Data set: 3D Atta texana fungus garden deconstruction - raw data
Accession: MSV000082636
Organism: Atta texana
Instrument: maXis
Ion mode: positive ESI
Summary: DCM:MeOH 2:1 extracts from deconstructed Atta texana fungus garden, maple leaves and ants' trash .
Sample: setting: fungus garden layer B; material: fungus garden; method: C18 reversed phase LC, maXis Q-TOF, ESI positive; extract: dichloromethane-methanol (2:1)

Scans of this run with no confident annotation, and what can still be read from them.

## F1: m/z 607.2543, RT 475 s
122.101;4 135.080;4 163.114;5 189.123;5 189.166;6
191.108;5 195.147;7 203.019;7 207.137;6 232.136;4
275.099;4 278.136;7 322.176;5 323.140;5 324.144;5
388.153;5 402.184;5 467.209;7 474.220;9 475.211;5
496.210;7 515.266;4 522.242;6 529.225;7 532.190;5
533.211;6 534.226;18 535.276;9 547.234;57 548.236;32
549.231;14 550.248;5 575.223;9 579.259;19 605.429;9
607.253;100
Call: Tentative composition C35H35N4O6+. A better scan would help confirm this. Estimated probability 0.71.

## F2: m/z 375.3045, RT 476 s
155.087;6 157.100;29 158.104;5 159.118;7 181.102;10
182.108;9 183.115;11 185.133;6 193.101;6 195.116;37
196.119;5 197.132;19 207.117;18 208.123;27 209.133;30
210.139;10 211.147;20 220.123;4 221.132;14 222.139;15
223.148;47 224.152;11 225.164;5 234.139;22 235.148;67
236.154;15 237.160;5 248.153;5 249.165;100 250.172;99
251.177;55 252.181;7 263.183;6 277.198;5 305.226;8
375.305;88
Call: Tentative composition C28H39+. A better scan would help confirm this. Estimated probability 0.76.

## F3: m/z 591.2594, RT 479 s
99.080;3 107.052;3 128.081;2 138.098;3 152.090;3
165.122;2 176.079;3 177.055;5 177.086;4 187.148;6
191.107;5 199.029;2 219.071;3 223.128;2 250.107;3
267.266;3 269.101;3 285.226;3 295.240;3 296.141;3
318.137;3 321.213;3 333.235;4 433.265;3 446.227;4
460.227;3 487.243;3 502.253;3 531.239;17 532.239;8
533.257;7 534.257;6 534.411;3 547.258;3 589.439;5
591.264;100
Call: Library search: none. Formula: undetermined. Losses from the precursor: C2H4O2 to 531.239. Low-mass fragments fit 165.122 C6H17N2O3+, 128.081 C5H10N3O+.

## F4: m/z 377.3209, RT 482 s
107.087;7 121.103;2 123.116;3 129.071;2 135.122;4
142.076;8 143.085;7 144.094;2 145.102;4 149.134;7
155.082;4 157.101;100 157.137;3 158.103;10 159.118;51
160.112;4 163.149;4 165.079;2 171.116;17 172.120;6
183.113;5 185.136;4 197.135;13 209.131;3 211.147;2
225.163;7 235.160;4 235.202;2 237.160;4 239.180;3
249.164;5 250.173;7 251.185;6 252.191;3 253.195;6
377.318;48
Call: Tentative composition C28H41+. A better scan would help confirm this. Estimated probability 0.88.

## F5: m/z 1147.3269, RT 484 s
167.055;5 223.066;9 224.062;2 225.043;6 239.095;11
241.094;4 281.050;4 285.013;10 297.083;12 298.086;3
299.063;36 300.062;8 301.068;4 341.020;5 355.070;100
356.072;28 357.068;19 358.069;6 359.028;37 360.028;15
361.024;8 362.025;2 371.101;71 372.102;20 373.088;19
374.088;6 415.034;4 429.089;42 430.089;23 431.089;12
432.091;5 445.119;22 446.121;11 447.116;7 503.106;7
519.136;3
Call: Likely siloxane background ion. Estimated probability 0.95.

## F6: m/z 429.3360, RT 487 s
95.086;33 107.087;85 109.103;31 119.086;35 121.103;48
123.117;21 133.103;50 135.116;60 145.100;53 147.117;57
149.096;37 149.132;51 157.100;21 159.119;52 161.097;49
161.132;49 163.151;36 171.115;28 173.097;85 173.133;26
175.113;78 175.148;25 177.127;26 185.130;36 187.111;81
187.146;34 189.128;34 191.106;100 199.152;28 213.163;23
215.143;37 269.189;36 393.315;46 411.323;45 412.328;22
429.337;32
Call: Ion formula C28H45O3+; adduct and structure open. A better scan would help confirm this. Estimated probability 0.98.
Candidates for C28H44O3 [M+H]+, with the chance of each: 22% Ergosterol peroxide, CC(C)C(C)C=CC(C)C1CCC2C1(C)CCC1C23C=CC2(CC(O)CCC12C)OO3; 20% 3beta,5alpha-dihydroxyergosta-7,22-dien-6-one, CC(C)C(C)C=CC(C)C1CCC2C3=CC(=O)C4(O)CC(O)CCC4(C)C3CCC21C; 6% Ananstrep C, CC(C)C(C)C=CC(C)C1CCC2C3=C(CCC21C)C1(C)CCC(O)CC12OC2C3O; 52% not listed

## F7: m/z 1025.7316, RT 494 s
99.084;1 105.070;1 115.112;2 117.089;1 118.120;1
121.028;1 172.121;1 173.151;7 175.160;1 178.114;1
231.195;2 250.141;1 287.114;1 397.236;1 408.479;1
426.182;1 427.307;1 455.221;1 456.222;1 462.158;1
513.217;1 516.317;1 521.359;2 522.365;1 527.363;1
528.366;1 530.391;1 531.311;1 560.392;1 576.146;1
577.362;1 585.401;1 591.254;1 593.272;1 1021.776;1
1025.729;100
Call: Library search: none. Formula: undetermined. Low-mass fragments fit 115.112 C7H15O+, 105.070 C8H9+.

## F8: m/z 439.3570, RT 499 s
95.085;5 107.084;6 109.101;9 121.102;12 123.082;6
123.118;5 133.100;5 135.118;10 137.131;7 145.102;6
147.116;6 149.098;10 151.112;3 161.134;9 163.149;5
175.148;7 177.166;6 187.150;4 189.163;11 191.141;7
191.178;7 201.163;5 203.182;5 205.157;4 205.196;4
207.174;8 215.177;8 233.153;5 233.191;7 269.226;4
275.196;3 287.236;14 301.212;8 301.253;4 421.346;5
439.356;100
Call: Ion formula C30H47O2+; adduct and structure open. A better scan would help confirm this.

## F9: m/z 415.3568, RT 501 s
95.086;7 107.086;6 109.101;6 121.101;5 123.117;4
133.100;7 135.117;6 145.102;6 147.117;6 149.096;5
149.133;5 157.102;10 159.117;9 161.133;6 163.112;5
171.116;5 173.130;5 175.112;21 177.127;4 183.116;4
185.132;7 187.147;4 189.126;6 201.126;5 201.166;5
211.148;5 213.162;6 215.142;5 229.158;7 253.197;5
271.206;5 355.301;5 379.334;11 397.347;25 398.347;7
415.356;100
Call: Main product ions: 397.347 C28H45O+, 379.334 C28H43+, 175.112 C12H15O+, 157.102 C12H13+. Ion C28H47O2+, likely [M+H]+ of C28H46O2; structure open. Estimated probability 0.84.
Candidates for C28H46O2 [M+H]+, with the chance of each: 17% CC(C)C(C)CCC(C)C1CCC2C3C(C=O)=C4CC(O)CCC4(C)C3CCC12C; 12% 7-Ketocampesterol, CC(C)C(C)CCC(C)C1CCC2C3C(=O)C=C4CC(O)CCC4(C)C3CCC12C; 3% CCC(CCCC1CCC2C3C(=O)C=C4CC(O)CCC4(C)C3CCC12C)C(C)C; 68% not listed

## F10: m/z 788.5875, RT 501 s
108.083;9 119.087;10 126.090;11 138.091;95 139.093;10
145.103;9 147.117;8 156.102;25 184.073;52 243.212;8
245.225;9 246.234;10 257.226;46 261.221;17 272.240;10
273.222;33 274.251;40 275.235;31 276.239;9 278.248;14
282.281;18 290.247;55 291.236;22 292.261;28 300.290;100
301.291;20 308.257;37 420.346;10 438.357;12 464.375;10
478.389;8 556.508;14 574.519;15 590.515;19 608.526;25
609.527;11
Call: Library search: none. Formula: undetermined. Losses from the precursor: C6H12O6 to 608.526. Low-mass fragments fit 156.102 C8H14NO2+, 147.117 C11H15+.

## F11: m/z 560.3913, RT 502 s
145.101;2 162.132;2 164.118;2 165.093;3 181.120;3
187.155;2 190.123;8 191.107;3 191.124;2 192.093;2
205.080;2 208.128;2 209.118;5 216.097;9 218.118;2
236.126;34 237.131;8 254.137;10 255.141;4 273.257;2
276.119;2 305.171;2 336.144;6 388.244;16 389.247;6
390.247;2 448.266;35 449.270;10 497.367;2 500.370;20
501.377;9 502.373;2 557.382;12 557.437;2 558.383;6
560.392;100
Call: Ion C31H55NNaO6+, likely [M+Na]+ of C31H55NO6; structure open. Estimated probability 0.80.

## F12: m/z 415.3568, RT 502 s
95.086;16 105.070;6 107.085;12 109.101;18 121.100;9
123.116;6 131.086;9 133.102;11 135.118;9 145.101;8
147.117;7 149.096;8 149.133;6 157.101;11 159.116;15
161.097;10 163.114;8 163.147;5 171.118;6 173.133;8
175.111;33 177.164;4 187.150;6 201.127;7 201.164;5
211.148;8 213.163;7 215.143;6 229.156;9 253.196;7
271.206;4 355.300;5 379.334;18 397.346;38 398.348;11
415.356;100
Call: Main product ions: 397.346 C28H45O+, 379.334 C28H43+, 175.111 C12H15O+, 159.116 C12H15+, 109.101 C8H13+, 95.086 C7H11+. Ion C28H47O2+, likely [M+H]+ of C28H46O2; structure open. Estimated probability 0.83.
Candidates for C28H46O2 [M+H]+, with the chance of each: 17% CC(C)C(C)CCC(C)C1CCC2C3C(C=O)=C4CC(O)CCC4(C)C3CCC12C; 12% 7-Ketocampesterol, CC(C)C(C)CCC(C)C1CCC2C3C(=O)C=C4CC(O)CCC4(C)C3CCC12C; 3% CCC(CCCC1CCC2C3C(=O)C=C4CC(O)CCC4(C)C3CCC12C)C(C)C; 68% not listed

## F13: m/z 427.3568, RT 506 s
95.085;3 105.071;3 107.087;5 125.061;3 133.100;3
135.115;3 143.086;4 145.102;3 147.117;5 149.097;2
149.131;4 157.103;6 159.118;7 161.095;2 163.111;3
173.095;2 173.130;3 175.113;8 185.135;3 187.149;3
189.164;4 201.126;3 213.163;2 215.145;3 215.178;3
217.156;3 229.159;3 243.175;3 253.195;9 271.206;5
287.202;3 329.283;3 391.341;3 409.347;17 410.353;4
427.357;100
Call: Fragments: 409.347 C29H45O+, 271.206 C19H27O+, 253.195 C19H25+, 147.117 C11H15+. Ion C29H47O2+, likely [M+H]+ of C29H46O2; structure open. Likely class: Steroids and steroid derivatives. Estimated probability 0.77.

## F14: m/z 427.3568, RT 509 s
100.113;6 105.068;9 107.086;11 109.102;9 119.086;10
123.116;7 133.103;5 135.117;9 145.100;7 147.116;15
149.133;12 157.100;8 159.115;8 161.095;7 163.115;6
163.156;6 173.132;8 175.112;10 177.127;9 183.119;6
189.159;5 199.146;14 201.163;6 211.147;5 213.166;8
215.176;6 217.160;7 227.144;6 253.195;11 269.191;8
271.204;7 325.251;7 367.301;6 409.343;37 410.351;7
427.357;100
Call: Fragments: 253.195 C19H25+, 149.133 C11H17+, 147.116 C11H15+, 107.086 C8H11+. Ion formula C29H47O2+; adduct and structure open.

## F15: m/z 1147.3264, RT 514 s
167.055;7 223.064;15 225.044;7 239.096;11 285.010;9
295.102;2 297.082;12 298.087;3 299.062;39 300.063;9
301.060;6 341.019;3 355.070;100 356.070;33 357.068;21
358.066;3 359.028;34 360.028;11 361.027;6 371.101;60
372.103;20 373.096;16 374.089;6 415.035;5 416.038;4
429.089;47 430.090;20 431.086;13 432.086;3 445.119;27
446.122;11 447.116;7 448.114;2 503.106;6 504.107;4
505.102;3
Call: Likely siloxane background ion. Estimated probability 0.95.

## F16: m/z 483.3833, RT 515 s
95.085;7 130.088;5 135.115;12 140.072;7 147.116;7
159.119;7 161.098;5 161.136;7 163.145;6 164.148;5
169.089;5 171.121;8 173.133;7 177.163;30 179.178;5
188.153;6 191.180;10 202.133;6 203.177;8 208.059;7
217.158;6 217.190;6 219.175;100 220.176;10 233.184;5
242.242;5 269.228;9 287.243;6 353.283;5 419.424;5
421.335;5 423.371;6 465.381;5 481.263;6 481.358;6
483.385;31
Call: Fragments: 219.175 C15H23O+, 191.180 C14H23+, 95.085 C7H11+. Tentative composition C32H51O3+. Estimated probability 0.84.
